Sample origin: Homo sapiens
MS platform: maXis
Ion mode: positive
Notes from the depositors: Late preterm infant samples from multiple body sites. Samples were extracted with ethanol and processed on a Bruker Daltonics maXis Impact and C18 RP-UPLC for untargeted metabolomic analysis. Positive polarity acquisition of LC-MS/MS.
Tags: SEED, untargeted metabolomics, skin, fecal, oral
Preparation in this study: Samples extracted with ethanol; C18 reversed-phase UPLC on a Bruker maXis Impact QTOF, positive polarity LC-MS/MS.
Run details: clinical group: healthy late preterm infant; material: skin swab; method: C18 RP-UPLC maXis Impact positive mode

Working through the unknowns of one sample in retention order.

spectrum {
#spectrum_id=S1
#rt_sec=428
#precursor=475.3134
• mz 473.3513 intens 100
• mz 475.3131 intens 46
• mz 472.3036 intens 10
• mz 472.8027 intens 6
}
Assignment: Ion formula probably C27H43N2O5+. This spectrum alone may not be enough to confirm it. Much of the strong signal is not assigned to this ion.

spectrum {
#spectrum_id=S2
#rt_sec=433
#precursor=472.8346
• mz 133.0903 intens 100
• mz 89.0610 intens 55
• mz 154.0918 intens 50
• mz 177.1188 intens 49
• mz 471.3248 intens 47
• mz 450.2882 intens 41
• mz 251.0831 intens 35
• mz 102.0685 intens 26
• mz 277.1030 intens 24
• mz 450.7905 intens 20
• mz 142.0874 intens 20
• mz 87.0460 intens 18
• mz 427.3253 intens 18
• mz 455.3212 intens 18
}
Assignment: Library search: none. No formula scored well. Small ions: 89.0610 C4H9O2+, 87.0460 C4H7O2+. Often a marker: 89.0610 (polyethylene glycol unit); isomers are possible.

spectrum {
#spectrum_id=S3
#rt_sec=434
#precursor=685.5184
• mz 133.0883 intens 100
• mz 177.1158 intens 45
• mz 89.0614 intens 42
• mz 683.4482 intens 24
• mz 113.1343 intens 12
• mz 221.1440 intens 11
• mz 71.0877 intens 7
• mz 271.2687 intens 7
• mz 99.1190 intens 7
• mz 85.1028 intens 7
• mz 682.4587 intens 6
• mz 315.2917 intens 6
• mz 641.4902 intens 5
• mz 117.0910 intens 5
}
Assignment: Ion formula probably C35H73O12+. A better scan would help confirm this. Much of the strong signal is not assigned to this ion.

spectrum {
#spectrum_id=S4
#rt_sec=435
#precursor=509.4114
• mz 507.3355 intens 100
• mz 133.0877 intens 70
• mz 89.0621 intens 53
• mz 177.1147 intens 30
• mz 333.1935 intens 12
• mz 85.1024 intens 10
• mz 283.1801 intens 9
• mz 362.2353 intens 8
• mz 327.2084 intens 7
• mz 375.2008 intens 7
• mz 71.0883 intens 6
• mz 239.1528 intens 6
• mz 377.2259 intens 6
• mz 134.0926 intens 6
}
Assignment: Ion formula probably C27H57O8+. A better scan would help confirm this. Much of the strong signal is not assigned to this ion.

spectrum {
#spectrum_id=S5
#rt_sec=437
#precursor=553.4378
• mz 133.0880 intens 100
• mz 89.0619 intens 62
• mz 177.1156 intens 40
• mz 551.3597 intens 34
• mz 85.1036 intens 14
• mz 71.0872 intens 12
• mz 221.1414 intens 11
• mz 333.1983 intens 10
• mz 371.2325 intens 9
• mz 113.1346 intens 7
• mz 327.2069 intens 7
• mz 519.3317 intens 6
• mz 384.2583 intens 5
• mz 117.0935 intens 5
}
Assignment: Ion formula probably C29H61O9+. A better scan would help confirm this. Much of the strong signal is not assigned to this ion.

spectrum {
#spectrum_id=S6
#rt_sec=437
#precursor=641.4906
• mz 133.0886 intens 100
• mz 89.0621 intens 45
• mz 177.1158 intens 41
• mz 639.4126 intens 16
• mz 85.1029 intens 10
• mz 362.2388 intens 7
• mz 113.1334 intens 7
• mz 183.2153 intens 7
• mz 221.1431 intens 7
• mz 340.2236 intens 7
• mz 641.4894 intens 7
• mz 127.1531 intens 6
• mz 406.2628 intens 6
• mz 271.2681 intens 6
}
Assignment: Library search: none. No formula scored well. Small ions: 113.1334 C8H17+, 85.1029 C6H13+.

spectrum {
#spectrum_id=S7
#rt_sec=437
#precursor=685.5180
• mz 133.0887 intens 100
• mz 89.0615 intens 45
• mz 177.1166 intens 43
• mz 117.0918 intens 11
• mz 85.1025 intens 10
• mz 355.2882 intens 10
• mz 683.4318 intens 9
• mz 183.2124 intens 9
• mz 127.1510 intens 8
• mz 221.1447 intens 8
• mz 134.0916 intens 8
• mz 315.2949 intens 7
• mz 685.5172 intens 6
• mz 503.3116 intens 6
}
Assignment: Ion formula probably C35H73O12+. A better scan would help confirm this. Much of the strong signal is not assigned to this ion.

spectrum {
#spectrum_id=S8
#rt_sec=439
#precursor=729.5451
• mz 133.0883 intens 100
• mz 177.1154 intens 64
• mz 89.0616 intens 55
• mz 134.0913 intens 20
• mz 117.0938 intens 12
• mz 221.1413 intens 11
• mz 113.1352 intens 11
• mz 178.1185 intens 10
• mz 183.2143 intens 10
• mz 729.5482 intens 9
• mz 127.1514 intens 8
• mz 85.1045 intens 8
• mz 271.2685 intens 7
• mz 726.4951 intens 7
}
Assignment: Ion formula probably C37H77O13+. Another ion of the same compound would help confirm this. Much of the strong signal is not assigned to this ion.

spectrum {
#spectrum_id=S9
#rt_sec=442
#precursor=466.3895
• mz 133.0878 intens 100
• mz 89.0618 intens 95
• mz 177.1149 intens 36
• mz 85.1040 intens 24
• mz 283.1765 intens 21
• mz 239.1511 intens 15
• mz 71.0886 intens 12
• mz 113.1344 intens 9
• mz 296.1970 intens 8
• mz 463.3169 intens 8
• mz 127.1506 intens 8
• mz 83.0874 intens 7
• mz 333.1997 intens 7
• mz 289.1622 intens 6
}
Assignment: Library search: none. No formula scored well. Small ions: 113.1344 C8H17+, 89.0618 C4H9O2+, 83.0874 C6H11+. Often a marker: 89.0618 (polyethylene glycol unit); isomers are possible.

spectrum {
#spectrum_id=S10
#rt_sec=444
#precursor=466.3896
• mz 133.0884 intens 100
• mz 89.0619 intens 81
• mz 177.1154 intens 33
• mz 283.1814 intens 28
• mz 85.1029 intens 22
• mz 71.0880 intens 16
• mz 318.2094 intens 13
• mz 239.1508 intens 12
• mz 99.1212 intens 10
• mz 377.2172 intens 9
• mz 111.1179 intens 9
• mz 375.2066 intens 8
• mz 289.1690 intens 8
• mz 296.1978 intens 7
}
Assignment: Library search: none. No formula scored well. Small ions: 111.1179 C8H15+, 85.1029 C6H13+.

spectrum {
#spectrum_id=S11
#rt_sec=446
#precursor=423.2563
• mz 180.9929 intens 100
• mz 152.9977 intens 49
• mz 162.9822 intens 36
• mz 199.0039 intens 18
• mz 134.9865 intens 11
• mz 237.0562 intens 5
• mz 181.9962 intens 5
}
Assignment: Ion formula probably C20H40O7P+. A better scan would help confirm this. Much of the strong signal is not assigned to this ion.

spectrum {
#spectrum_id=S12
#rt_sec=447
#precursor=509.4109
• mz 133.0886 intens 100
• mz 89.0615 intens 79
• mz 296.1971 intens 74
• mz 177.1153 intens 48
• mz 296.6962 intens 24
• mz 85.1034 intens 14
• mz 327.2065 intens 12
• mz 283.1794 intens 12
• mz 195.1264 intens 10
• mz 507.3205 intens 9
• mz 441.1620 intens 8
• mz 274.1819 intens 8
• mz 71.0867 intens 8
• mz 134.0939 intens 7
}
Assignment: Ion formula probably C27H57O8+. A better scan would help confirm this. Much of the strong signal is not assigned to this ion.

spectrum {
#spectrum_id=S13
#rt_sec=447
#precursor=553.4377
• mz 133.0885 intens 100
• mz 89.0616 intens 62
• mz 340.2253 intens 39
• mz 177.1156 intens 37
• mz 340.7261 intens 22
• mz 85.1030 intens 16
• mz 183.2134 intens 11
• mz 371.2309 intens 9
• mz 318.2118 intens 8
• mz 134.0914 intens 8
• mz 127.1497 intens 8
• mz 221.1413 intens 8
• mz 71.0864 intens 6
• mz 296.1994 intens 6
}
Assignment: Ion formula probably C29H61O9+. A better scan would help confirm this. Much of the strong signal is not assigned to this ion.

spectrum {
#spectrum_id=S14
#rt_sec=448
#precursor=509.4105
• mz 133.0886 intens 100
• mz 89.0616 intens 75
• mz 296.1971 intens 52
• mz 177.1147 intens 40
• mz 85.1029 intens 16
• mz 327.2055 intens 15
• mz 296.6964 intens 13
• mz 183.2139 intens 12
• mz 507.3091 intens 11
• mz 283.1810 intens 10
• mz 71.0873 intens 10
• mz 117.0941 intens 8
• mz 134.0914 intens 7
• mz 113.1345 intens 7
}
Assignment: Ion formula probably C27H57O8+. A better scan would help confirm this. Much of the strong signal is not assigned to this ion.

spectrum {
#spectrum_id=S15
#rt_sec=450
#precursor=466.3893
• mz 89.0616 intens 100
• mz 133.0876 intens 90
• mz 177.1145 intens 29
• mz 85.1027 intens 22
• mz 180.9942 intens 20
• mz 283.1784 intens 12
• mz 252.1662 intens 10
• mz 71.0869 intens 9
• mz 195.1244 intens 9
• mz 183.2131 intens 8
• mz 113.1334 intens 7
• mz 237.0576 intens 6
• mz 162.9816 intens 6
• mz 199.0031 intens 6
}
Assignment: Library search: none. No formula scored well. Small ions: 113.1334 C8H17+, 89.0616 C4H9O2+, 85.1027 C6H13+, 71.0869 C5H11+. Often a marker: 89.0616 (polyethylene glycol unit); isomers are possible.

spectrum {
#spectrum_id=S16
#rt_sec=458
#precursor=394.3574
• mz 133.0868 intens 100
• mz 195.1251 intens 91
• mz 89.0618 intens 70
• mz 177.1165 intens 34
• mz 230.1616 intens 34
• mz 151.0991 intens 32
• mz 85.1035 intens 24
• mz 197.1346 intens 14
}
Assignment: Ion formula C21H48NO5+; adduct and structure open. A better scan would help confirm this.

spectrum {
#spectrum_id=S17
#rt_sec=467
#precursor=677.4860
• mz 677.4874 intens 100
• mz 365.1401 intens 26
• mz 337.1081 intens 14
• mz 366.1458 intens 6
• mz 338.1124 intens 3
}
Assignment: Ion formula probably C34H70NaO11+. Another ion of the same compound would help confirm this.

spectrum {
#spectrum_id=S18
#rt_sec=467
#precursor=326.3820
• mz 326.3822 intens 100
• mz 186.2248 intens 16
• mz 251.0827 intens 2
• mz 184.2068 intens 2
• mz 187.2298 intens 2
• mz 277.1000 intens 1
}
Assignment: Ion formula C22H48N+; adduct and structure open. A better scan would help confirm this.

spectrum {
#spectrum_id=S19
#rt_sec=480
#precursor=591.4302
• mz 589.4328 intens 100
• mz 411.3654 intens 75 <C29H47O+>
• mz 412.3689 intens 28
• mz 591.4353 intens 8
• mz 413.3708 intens 5
}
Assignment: Ion formula probably C35H59O7+. A better scan would help confirm this. (p = 0.69).
Chance of each structure for C35H58O7 [M+H]+: CCC(CCC(C)C1CCC2C3C(=O)C=C4CC(OC5OC(CO)C(O)C(O)C5O)CCC4(C)C3CCC12C)C(C)C: 0.18 | other: 0.82

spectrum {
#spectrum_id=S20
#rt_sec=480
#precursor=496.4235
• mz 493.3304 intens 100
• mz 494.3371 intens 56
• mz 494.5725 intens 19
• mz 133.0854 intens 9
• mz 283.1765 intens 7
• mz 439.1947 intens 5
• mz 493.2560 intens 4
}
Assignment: Ion formula probably C26H58NO7+. A better scan would help confirm this. Much of the strong signal is not assigned to this ion.

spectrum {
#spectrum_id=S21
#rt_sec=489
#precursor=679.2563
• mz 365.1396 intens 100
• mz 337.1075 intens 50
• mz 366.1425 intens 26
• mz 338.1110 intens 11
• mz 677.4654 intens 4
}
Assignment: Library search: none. Tentative formulas, best first: C40H39O10+, score 0.17.

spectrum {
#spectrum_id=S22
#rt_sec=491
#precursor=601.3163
• mz 601.3147 intens 100 <C28H51NaO10P+ precursor>
• mz 315.0992 intens 38
• mz 545.2526 intens 18 <C24H43NaO10P+>
• mz 527.2416 intens 16 <C24H41NaO9P+>
• mz 259.0364 intens 14
• mz 471.1773 intens 11 <C20H33NaO9P+>
• mz 179.0705 intens 10 <C10H11O3+>
• mz 499.2484 intens 9
• mz 528.2434 intens 5
• mz 316.1012 intens 5
• mz 501.2666 intens 5
• mz 546.2527 intens 4
• mz 443.1833 intens 3 <C19H33NaO8P+>
• mz 500.2489 intens 3
}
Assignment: Likely formula C28H51O10P ([M+Na]+, ion C28H51NaO10P+). A better scan would help confirm this. (p = 0.74)

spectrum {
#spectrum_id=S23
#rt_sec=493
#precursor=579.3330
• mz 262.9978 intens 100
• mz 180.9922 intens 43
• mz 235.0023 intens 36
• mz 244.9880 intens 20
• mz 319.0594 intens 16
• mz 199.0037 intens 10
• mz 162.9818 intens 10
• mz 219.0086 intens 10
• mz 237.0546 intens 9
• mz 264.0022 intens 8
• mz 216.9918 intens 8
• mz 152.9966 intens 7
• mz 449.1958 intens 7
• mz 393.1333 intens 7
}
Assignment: Ion formula probably C28H52O10P+. A better scan would help confirm this.

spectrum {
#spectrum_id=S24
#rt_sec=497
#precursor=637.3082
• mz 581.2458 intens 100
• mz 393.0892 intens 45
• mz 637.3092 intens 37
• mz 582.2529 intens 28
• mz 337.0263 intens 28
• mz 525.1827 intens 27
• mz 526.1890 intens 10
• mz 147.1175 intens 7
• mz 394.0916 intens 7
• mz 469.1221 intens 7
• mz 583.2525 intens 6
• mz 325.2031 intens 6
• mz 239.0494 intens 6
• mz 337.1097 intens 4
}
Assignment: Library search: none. Tentative formulas, best first: C29H49O15+, score 0.26. Precursor loses C4H8 to 581.2458.

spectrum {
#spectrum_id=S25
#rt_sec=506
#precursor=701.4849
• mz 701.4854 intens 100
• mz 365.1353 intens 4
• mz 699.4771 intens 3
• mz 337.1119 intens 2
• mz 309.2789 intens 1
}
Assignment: Ion formula probably C36H70NaO11+. A better scan would help confirm this.

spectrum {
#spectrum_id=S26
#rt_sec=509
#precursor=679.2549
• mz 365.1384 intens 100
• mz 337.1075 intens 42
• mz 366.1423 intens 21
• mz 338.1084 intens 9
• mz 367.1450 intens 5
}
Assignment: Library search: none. Tentative formulas, best first: C40H39O10+, score 0.24.

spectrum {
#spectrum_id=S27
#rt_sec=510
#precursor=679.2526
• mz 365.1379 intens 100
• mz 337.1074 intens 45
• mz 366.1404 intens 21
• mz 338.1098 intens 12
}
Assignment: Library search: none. Tentative formulas, best first: C40H39O10+, score 0.21.

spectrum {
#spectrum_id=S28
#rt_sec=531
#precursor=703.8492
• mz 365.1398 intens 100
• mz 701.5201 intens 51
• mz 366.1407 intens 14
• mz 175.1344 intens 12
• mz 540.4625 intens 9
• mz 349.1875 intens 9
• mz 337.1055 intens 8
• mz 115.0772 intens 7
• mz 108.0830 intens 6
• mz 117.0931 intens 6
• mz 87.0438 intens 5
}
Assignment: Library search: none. No formula scored well. Small ions: 117.0931 C6H13O2+, 115.0772 C6H11O2+, 87.0438 C4H7O2+.

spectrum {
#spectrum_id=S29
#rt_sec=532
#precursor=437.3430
• mz 437.3423 intens 100 <C30H45O2+ precursor>
• mz 419.3326 intens 3 <C30H43O+>
• mz 149.1342 intens 2 <C11H17+>
• mz 213.1270 intens 1 <C15H17O+>
• mz 149.0969 intens 1 <C10H13O+>
• mz 233.1861 intens 1
}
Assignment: Ion formula probably C30H45O2+. (p = 0.68)
